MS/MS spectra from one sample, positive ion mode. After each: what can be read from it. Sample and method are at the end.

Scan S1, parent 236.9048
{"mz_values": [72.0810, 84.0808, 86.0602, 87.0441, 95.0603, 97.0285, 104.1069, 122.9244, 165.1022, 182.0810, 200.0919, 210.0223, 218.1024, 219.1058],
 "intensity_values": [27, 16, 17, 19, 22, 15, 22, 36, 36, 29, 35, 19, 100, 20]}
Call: Unassigned. RT = 15 s

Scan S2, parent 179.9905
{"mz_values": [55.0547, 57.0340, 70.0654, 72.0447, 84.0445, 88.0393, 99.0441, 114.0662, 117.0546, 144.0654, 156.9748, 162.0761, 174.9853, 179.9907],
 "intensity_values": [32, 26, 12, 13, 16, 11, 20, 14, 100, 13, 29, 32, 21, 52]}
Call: No confident match or formula. RT = 15 s

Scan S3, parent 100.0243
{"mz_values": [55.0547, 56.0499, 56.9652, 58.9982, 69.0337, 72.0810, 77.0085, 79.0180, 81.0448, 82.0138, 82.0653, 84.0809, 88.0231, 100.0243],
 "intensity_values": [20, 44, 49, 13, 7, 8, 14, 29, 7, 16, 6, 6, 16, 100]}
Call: Precursor loses H2O to 82.0138. RT = 15 s

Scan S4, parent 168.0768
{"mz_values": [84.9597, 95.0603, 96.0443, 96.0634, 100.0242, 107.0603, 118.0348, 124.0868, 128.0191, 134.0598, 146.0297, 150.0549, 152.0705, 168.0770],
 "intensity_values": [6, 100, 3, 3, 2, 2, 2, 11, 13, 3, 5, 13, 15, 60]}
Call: Likely Spinacine, O=C(O)C1Cc2[nH]cnc2CN1 (C7H9N3O2, [M+H]+). Estimated probability 0.86. RT = 16 s.
Ranked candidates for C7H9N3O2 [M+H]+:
- Spinacine, O=C(O)C1Cc2[nH]cnc2CN1: 0.86
- other: 0.14

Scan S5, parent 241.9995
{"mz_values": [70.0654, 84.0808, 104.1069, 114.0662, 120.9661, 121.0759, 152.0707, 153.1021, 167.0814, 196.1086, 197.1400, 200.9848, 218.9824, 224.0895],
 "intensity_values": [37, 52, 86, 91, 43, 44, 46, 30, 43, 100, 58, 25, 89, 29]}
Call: Likely inorganic or metal-containing ion. A better scan would help confirm this. Estimated probability 0.78. RT = 16 s

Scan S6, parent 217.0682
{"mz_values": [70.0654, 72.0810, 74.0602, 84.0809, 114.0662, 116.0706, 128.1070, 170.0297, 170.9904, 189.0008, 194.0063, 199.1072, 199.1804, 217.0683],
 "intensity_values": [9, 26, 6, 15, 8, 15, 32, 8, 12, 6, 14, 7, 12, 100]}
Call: Fragments with one fitting formula: 74.0602 C3H8NO+, 70.0654 C4H8N+. Possible markers: 70.0654 (proline immonium). RT = 16 s

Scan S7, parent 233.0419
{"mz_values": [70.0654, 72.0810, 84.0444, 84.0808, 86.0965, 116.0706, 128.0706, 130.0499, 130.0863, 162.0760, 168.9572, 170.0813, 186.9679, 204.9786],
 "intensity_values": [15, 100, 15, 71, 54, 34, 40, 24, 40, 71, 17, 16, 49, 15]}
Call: Fragments with one fitting formula: 130.0499 C5H8NO3+, 116.0706 C5H10NO2+, 84.0808 C5H10N+, 84.0444 C4H6NO+, 72.0810 C4H10N+, 70.0654 C4H8N+. Possible markers: 84.0808 (lysine or pipecolate immonium), 84.0444 (glutamate or glutamine fragment). RT = 17 s

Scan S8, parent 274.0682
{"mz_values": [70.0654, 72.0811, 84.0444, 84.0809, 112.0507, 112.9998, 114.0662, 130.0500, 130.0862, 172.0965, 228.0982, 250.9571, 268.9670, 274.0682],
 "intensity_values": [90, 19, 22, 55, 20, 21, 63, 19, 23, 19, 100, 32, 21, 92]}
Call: Ion C9H17KNO6+, likely [M+K]+ of C9H17NO6; structure open. Likely class: Organooxygen compounds. Another ion of the same compound would help confirm this. Estimated probability 0.89. RT = 17 s

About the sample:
Organism or sample type: Mus musculus
Instrument: Q Exactive
Preparation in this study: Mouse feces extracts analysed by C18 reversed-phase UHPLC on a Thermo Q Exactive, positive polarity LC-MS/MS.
Material: feces
Genotype: Fpr1 knockout
Medium: normal chow diet
Title: SEED - Fpr1
